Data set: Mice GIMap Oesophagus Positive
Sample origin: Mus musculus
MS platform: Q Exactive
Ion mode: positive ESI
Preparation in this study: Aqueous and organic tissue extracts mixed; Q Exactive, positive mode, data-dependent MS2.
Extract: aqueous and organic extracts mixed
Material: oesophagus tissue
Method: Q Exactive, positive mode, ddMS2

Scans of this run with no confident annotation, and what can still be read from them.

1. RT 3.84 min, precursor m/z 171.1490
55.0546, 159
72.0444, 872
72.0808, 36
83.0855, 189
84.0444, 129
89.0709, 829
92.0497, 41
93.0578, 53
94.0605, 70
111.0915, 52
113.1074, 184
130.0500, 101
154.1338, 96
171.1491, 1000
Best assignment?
Likely formula C9H18N2O ([M+H]+, ion C9H19N2O+). (p = 0.88).
Fragment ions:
- 171.1491 = C9H19N2O+ precursor
- 113.1074 = C6H13N2+
- 111.0915 = C6H11N2+
- 92.0497 = C6H6N+
- 89.0709 = C3H9N2O+
- 84.0444 = C4H6NO+
- 83.0855 = C6H11+
- 72.0808 = C4H10N+
- 72.0444 = C3H6NO+
- 55.0546 = C4H7+
Structure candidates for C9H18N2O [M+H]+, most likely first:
- 0.27 3-Cyclohexyl-1,1-dimethylurea, CN(C)C(=O)NC1CCCCC1
- 0.73 not listed

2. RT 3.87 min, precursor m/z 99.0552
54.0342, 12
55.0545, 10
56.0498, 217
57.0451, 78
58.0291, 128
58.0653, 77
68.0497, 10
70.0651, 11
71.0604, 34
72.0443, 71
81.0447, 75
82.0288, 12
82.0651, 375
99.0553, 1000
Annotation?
Ion formula C4H7N2O+; adduct and structure open. (p = 1.00).
Fragment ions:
- 99.0553 = C4H7N2O+ precursor
- 81.0447 = C4H5N2+
- 72.0443 = C3H6NO+
- 71.0604 = C3H7N2+
- 58.0291 = C2H4NO+
- 57.0451 = C2H5N2+
- 56.0498 = C3H6N+

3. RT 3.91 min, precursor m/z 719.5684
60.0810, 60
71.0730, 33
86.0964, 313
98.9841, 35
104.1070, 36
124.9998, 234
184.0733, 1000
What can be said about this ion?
Likely formula C39H79N2O7P ([M+H]+, ion C39H80N2O7P+). (p = 0.87).
Fragment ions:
- 184.0733 = C5H15NO4P+
- 124.9998 = C2H6O4P+
- 86.0964 = C5H12N+
- 60.0810 = C3H10N+

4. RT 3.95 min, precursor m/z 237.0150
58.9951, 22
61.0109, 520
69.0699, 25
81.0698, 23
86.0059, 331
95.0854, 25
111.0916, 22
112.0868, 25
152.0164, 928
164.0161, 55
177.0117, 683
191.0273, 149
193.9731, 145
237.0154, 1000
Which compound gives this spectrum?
[M+H]+ of C10H8N2OS2; best candidate, uncertain: 2-(4,5-dihydro-1,3-thiazol-2-yl)-1,3-benzothiazol-6-ol, Oc1ccc2nc(C3=NCCS3)sc2c1. Likely class: Benzothiazoles. (p = 0.52).
Fragment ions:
- 237.0154 = C10H9N2OS2+ precursor
- 191.0273 = C9H7N2OS+
- 177.0117 = C8H5N2OS+
- 164.0161 = C8H6NOS+
- 152.0164 = C7H6NOS+
- 86.0059 = C3H4NS+
- 61.0109 = C2H5S+
Structure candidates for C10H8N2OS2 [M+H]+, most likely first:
- 0.52 2-(4,5-dihydro-1,3-thiazol-2-yl)-1,3-benzothiazol-6-ol, Oc1ccc2nc(C3=NCCS3)sc2c1
- 0.04 2-(4,5-dihydro-1,3-thiazol-2-yl)-1,2-benzothiazol-3-one, O=c1c2ccccc2sn1C1=NCCS1
- 0.04 2-(4,5-dihydro-1,3-thiazol-2-yl)-1,3-benzothiazol-4-ol, Oc1cccc2sc(C3=NCCS3)nc12
- 0.40 not listed

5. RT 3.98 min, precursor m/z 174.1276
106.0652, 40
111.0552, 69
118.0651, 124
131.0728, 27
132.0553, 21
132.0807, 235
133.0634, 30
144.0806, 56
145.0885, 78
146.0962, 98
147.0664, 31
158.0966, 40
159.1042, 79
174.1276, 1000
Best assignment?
[M+H]+ of C12H15N; best candidate, uncertain: 2,2,4-Trimethyl-1,2-dihydroquinoline, CC1=CC(C)(C)Nc2ccccc21. (p = 0.63).
Fragment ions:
- 174.1276 = C12H16N+ precursor
- 159.1042 = C11H13N+•
- 158.0966 = C11H12N+
- 146.0962 = C10H12N+
- 145.0885 = C10H11N+•
- 144.0806 = C10H10N+
- 132.0807 = C9H10N+
- 131.0728 = C9H9N+•
- 118.0651 = C8H8N+
- 106.0652 = C7H8N+
Structure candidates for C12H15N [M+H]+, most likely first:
- 0.63 2,2,4-Trimethyl-1,2-dihydroquinoline, CC1=CC(C)(C)Nc2ccccc21
- 0.37 not listed

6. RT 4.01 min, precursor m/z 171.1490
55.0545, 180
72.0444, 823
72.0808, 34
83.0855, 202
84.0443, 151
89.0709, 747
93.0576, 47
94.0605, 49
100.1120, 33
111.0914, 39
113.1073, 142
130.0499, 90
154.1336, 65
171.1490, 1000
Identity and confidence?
Likely formula C9H18N2O ([M+H]+, ion C9H19N2O+). (p = 0.88).
Fragment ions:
- 171.1490 = C9H19N2O+ precursor
- 113.1073 = C6H13N2+
- 111.0914 = C6H11N2+
- 100.1120 = C6H14N+
- 89.0709 = C3H9N2O+
- 84.0443 = C4H6NO+
- 83.0855 = C6H11+
- 72.0808 = C4H10N+
- 72.0444 = C3H6NO+
- 55.0545 = C4H7+
Structure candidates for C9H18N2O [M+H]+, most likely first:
- 0.27 3-Cyclohexyl-1,1-dimethylurea, CN(C)C(=O)NC1CCCCC1
- 0.73 not listed

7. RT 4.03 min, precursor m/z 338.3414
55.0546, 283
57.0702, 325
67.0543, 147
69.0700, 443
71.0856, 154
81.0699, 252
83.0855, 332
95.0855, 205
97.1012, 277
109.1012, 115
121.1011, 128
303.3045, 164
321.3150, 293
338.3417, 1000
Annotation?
Likely formula C22H43NO ([M+H]+, ion C22H44NO+). Likely class: Fatty Acyls. (p = 0.93).
Fragment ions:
- 338.3417 = C22H44NO+ precursor
- 321.3150 = C22H41O+
- 303.3045 = C22H39+
- 121.1011 = C9H13+
- 109.1012 = C8H13+
- 97.1012 = C7H13+
- 95.0855 = C7H11+
- 83.0855 = C6H11+
- 81.0699 = C6H9+
- 71.0856 = C5H11+
- 69.0700 = C5H9+
- 67.0543 = C5H7+
- 57.0702 = C4H9+
- 55.0546 = C4H7+

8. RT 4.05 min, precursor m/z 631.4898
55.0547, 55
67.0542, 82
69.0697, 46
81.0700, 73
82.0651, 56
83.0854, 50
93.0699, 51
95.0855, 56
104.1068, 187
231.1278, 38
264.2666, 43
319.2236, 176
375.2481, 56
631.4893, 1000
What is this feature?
Ion formula C37H68NaO6+; adduct and structure open. Likely class: Glycerolipids. (p = 0.94).
Fragment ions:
- 631.4893 = C37H68NaO6+ precursor
- 319.2236 = C18H32NaO3+
- 95.0855 = C7H11+
- 93.0699 = C7H9+
- 83.0854 = C6H11+
- 81.0700 = C6H9+
- 69.0697 = C5H9+
- 67.0542 = C5H7+
- 55.0547 = C4H7+

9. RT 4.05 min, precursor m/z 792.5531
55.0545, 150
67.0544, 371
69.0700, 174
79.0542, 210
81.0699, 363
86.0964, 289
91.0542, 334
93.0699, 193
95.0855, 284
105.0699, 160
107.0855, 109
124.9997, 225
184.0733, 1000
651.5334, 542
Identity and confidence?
Best ion formula, uncertain: C45H79NO8P+. Likely class: Glycerophospholipids. (p = 0.85).
Fragment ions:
- 184.0733 = C5H15NO4P+
- 124.9997 = C2H6O4P+
- 107.0855 = C8H11+
- 105.0699 = C8H9+
- 95.0855 = C7H11+
- 93.0699 = C7H9+
- 91.0542 = C7H7+
- 86.0964 = C5H12N+
- 81.0699 = C6H9+
- 79.0542 = C6H7+
- 69.0700 = C5H9+
- 67.0544 = C5H7+
- 55.0545 = C4H7+

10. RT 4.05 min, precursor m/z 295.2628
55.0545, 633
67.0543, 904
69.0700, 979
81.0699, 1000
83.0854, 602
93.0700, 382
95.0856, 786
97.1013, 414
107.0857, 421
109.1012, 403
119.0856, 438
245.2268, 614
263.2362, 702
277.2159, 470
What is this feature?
A weak lead: FA 18:1;O methyl ester, C19H36O3, [M+H-H2O]+. (p = 0.66).
Fragment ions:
- 263.2362 = C18H31O+
- 245.2268 = C18H29+
- 119.0856 = C9H11+
- 109.1012 = C8H13+
- 107.0857 = C8H11+
- 97.1013 = C7H13+
- 95.0856 = C7H11+
- 93.0700 = C7H9+
- 83.0854 = C6H11+
- 81.0699 = C6H9+
- 69.0700 = C5H9+
- 67.0543 = C5H7+
- 55.0545 = C4H7+

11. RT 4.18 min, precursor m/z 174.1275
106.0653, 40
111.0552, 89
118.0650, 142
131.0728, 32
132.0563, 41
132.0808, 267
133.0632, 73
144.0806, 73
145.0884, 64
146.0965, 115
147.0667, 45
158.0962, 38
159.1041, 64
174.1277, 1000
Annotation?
[M+H]+ of C12H15N, probably 2,2,4-Trimethyl-1,2-dihydroquinoline, CC1=CC(C)(C)Nc2ccccc21. Likely class: Quinolines and derivatives. (p = 0.81).
Fragment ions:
- 174.1277 = C12H16N+ precursor
- 159.1041 = C11H13N+•
- 158.0962 = C11H12N+
- 146.0965 = C10H12N+
- 145.0884 = C10H11N+•
- 144.0806 = C10H10N+
- 132.0808 = C9H10N+
- 131.0728 = C9H9N+•
- 118.0650 = C8H8N+
- 106.0653 = C7H8N+
Structure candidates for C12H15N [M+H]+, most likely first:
- 0.81 2,2,4-Trimethyl-1,2-dihydroquinoline, CC1=CC(C)(C)Nc2ccccc21
- 0.19 not listed

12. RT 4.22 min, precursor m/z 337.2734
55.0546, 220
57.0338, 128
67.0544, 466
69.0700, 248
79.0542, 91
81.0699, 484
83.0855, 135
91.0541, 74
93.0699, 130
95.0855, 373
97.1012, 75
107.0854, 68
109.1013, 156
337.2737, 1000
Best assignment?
Probably MG 18:2, C21H38O4, as [M+H-H2O]+. (p = 0.70).
Fragment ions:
- 337.2737 = C21H37O3+ precursor
- 109.1013 = C8H13+
- 107.0854 = C8H11+
- 97.1012 = C7H13+
- 95.0855 = C7H11+
- 93.0699 = C7H9+
- 91.0541 = C7H7+
- 83.0855 = C6H11+
- 81.0699 = C6H9+
- 79.0542 = C6H7+
- 69.0700 = C5H9+
- 67.0544 = C5H7+
- 57.0338 = C3H5O+
- 55.0546 = C4H7+

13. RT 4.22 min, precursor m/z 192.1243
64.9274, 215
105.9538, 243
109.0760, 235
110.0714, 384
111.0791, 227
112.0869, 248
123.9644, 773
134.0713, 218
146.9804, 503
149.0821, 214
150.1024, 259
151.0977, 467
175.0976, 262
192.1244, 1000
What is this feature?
Best ion formula, uncertain: C9H14N5+. (p = 0.57).
Fragment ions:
- 192.1244 = C9H14N5+ precursor
- 175.0976 = C9H11N4+
- 151.0977 = C7H11N4+
- 150.1024 = C8H12N3+
- 149.0821 = C7H9N4+
- 134.0713 = C7H8N3+
- 112.0869 = C5H10N3+
- 110.0714 = C5H8N3+
- 109.0760 = C6H9N2+

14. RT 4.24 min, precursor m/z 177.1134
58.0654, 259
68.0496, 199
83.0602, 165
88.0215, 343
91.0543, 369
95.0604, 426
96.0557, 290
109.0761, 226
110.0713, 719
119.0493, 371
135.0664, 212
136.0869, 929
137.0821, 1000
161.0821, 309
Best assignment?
Best ion formula, uncertain: C9H13N4+. (p = 0.85).
Fragment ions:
- 161.0821 = C8H9N4+
- 137.0821 = C6H9N4+
- 136.0869 = C7H10N3+
- 135.0664 = C6H7N4+
- 110.0713 = C5H8N3+
- 109.0761 = C6H9N2+
- 96.0557 = C4H6N3+
- 95.0604 = C5H7N2+
- 91.0543 = C7H7+
- 83.0602 = C4H7N2+
- 68.0496 = C4H6N+
- 58.0654 = C3H8N+

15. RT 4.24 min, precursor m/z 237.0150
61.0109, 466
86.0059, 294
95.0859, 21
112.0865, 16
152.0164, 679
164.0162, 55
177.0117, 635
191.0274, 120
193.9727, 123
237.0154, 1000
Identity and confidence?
[M+H]+ of C10H8N2OS2; best candidate, uncertain: 2-(4,5-dihydro-1,3-thiazol-2-yl)-1,3-benzothiazol-6-ol, Oc1ccc2nc(C3=NCCS3)sc2c1. Likely class: Benzothiazoles. (p = 0.52).
Fragment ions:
- 237.0154 = C10H9N2OS2+ precursor
- 191.0274 = C9H7N2OS+
- 177.0117 = C8H5N2OS+
- 164.0162 = C8H6NOS+
- 152.0164 = C7H6NOS+
- 86.0059 = C3H4NS+
- 61.0109 = C2H5S+
Structure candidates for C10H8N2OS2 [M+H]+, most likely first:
- 0.52 2-(4,5-dihydro-1,3-thiazol-2-yl)-1,3-benzothiazol-6-ol, Oc1ccc2nc(C3=NCCS3)sc2c1
- 0.04 2-(4,5-dihydro-1,3-thiazol-2-yl)-1,2-benzothiazol-3-one, O=c1c2ccccc2sn1C1=NCCS1
- 0.04 2-(4,5-dihydro-1,3-thiazol-2-yl)-1,3-benzothiazol-4-ol, Oc1cccc2sc(C3=NCCS3)nc12
- 0.40 not listed

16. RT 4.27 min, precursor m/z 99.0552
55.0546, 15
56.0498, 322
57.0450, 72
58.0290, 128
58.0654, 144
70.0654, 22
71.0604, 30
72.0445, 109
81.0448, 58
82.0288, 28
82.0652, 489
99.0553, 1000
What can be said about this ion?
Likely formula C4H6N2O ([M+H]+, ion C4H7N2O+). (p = 0.91).
Fragment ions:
- 99.0553 = C4H7N2O+ precursor
- 82.0288 = C4H4NO+
- 81.0448 = C4H5N2+
- 72.0445 = C3H6NO+
- 71.0604 = C3H7N2+
- 58.0290 = C2H4NO+
- 57.0450 = C2H5N2+
- 56.0498 = C3H6N+

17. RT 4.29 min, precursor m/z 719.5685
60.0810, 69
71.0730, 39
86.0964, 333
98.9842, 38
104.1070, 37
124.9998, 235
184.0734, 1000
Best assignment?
Likely formula C39H79N2O7P ([M+H]+, ion C39H80N2O7P+). (p = 0.87).
Fragment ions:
- 184.0734 = C5H15NO4P+
- 124.9998 = C2H6O4P+
- 86.0964 = C5H12N+
- 60.0810 = C3H10N+

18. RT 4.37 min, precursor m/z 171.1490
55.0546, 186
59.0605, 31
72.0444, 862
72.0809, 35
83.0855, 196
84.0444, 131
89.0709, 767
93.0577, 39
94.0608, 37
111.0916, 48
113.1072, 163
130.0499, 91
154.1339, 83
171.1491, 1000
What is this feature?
Likely formula C9H18N2O ([M+H]+, ion C9H19N2O+). (p = 0.88).
Fragment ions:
- 171.1491 = C9H19N2O+ precursor
- 113.1072 = C6H13N2+
- 111.0916 = C6H11N2+
- 89.0709 = C3H9N2O+
- 84.0444 = C4H6NO+
- 83.0855 = C6H11+
- 72.0809 = C4H10N+
- 72.0444 = C3H6NO+
- 55.0546 = C4H7+
Structure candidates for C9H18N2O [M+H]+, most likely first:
- 0.27 3-Cyclohexyl-1,1-dimethylurea, CN(C)C(=O)NC1CCCCC1
- 0.73 not listed

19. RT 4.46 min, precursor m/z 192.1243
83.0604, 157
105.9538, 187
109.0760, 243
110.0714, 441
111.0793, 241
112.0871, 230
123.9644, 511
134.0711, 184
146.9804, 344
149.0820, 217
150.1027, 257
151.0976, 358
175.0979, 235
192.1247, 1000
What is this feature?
Best ion formula, uncertain: C9H14N5+. (p = 0.57).
Fragment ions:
- 192.1247 = C9H14N5+ precursor
- 175.0979 = C9H11N4+
- 151.0976 = C7H11N4+
- 150.1027 = C8H12N3+
- 149.0820 = C7H9N4+
- 134.0711 = C7H8N3+
- 112.0871 = C5H10N3+
- 110.0714 = C5H8N3+
- 109.0760 = C6H9N2+
- 83.0604 = C4H7N2+

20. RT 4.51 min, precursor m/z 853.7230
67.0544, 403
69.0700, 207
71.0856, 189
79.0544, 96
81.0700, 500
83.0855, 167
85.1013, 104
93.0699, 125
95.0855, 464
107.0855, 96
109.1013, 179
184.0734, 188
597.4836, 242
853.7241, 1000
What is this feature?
Small ions: 109.1013 C8H13+, 107.0855 C8H11+, 95.0855 C7H11+, 93.0699 C7H9+, 85.1013 C6H13+, 83.0855 C6H11+, 81.0700 C6H9+, 79.0544 C6H7+, 71.0856 C5H11+, 69.0700 C5H9+, 67.0544 C5H7+. Formula: undetermined. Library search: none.

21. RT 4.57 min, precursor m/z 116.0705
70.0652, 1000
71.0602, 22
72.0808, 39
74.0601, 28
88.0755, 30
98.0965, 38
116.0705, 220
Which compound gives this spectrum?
[M+H]+ of C5H9NO2, probably Proline, O=C(O)C1CCCN1. Likely class: Carboxylic acids and derivatives. (p = 0.81).
Fragment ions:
- 116.0705 = C5H10NO2+ precursor
- 70.0652 = C4H8N+ pyrrolinium (proline/pyrrolidine immonium)
Structure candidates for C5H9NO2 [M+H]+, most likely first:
- 0.81 Proline, O=C(O)C1CCCN1
- 0.19 not listed

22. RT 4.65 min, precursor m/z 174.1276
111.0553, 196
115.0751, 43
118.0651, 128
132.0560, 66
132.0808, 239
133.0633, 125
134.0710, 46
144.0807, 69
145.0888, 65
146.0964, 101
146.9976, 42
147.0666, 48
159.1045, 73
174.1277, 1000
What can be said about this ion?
Ion formula C12H16N+; adduct and structure open.

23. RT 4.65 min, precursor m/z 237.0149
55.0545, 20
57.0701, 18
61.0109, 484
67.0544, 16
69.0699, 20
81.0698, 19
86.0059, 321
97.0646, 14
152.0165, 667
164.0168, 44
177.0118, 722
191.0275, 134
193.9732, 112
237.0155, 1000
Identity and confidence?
[M+H]+ of C10H8N2OS2; best candidate, uncertain: 2-(4,5-dihydro-1,3-thiazol-2-yl)-1,3-benzothiazol-6-ol, Oc1ccc2nc(C3=NCCS3)sc2c1. Likely class: Benzothiazoles. (p = 0.52).
Fragment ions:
- 237.0155 = C10H9N2OS2+ precursor
- 191.0275 = C9H7N2OS+
- 177.0118 = C8H5N2OS+
- 164.0168 = C8H6NOS+
- 152.0165 = C7H6NOS+
- 86.0059 = C3H4NS+
- 61.0109 = C2H5S+
Structure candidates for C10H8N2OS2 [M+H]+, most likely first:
- 0.52 2-(4,5-dihydro-1,3-thiazol-2-yl)-1,3-benzothiazol-6-ol, Oc1ccc2nc(C3=NCCS3)sc2c1
- 0.04 2-(4,5-dihydro-1,3-thiazol-2-yl)-1,2-benzothiazol-3-one, O=c1c2ccccc2sn1C1=NCCS1
- 0.04 2-(4,5-dihydro-1,3-thiazol-2-yl)-1,3-benzothiazol-4-ol, Oc1cccc2sc(C3=NCCS3)nc12
- 0.40 not listed

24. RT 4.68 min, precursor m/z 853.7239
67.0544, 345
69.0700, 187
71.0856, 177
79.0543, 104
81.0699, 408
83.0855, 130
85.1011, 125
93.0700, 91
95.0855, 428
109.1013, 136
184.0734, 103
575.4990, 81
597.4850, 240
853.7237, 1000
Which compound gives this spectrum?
Small ions: 109.1013 C8H13+, 95.0855 C7H11+, 93.0700 C7H9+, 85.1011 C6H13+, 83.0855 C6H11+, 81.0699 C6H9+, 79.0543 C6H7+, 71.0856 C5H11+, 69.0700 C5H9+, 67.0544 C5H7+. Formula: undetermined. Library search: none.

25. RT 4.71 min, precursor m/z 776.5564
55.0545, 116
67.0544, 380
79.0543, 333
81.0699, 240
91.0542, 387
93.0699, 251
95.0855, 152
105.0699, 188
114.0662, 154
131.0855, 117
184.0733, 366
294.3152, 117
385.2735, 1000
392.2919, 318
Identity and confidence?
Best ion formula, uncertain: C45H79NO7P+. Likely class: Glycerophospholipids. (p = 0.85).
Fragment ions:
- 392.2919 = C20H43NO4P+
- 385.2735 = C25H37O3+
- 294.3152 = C20H40N+
- 184.0733 = C5H15NO4P+
- 131.0855 = C10H11+
- 105.0699 = C8H9+
- 95.0855 = C7H11+
- 93.0699 = C7H9+
- 91.0542 = C7H7+
- 81.0699 = C6H9+
- 79.0543 = C6H7+
- 67.0544 = C5H7+
- 55.0545 = C4H7+

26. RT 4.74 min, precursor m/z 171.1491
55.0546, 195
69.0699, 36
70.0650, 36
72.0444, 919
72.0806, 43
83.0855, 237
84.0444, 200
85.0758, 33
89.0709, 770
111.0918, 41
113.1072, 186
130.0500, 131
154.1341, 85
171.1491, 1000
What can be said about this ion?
Likely formula C9H18N2O ([M+H]+, ion C9H19N2O+). (p = 0.87).
Fragment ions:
- 171.1491 = C9H19N2O+ precursor
- 113.1072 = C6H13N2+
- 111.0918 = C6H11N2+
- 89.0709 = C3H9N2O+
- 84.0444 = C4H6NO+
- 83.0855 = C6H11+
- 72.0806 = C4H10N+
- 72.0444 = C3H6NO+
- 55.0546 = C4H7+
Structure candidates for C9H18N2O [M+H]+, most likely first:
- 0.27 3-Cyclohexyl-1,1-dimethylurea, CN(C)C(=O)NC1CCCCC1
- 0.73 not listed

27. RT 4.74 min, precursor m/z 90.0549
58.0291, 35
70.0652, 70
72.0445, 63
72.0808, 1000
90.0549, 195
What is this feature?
Ion formula C3H8NO2+; adduct and structure open. Much of the strong signal is not assigned to this ion.

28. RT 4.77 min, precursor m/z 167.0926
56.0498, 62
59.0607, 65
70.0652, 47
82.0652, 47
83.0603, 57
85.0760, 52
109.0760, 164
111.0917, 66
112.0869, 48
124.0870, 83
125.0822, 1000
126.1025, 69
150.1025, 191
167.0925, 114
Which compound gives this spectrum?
Likely formula C7H10N4O ([M+H]+, ion C7H11N4O+). Likely class: Organonitrogen compounds. (p = 0.90).
Fragment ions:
- 167.0925 = C7H11N4O+ precursor
- 125.0822 = C5H9N4+
- 124.0870 = C6H10N3+
- 112.0869 = C5H10N3+
- 111.0917 = C6H11N2+
- 109.0760 = C6H9N2+
- 85.0760 = C4H9N2+
- 83.0603 = C4H7N2+
- 82.0652 = C5H8N+
- 70.0652 = C4H8N+
- 59.0607 = C2H7N2+
- 56.0498 = C3H6N+
Structure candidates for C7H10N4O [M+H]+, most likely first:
- 0.09 CC(=O)Nc1nc(C)nc(C)n1 (in silico)
- 0.05 CC(=O)Nc1nnc(C)c(C)n1 (in silico)
- 0.04 N-(4-amino-2-methylpyrimidin-5-yl)acetamide, CC(=O)Nc1cnc(C)nc1N
- 0.82 not listed

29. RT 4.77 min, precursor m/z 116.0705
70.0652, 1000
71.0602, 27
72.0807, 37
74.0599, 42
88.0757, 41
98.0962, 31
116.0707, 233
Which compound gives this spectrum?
[M+H]+ of C5H9NO2, probably Proline, O=C(O)C1CCCN1. Likely class: Carboxylic acids and derivatives. (p = 0.81).
Fragment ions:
- 116.0707 = C5H10NO2+ precursor
- 88.0757 = C4H10NO+
- 74.0599 = C3H8NO+
- 70.0652 = C4H8N+ pyrrolinium (proline/pyrrolidine immonium)
Structure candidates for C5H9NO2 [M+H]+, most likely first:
- 0.81 Proline, O=C(O)C1CCCN1
- 0.19 not listed
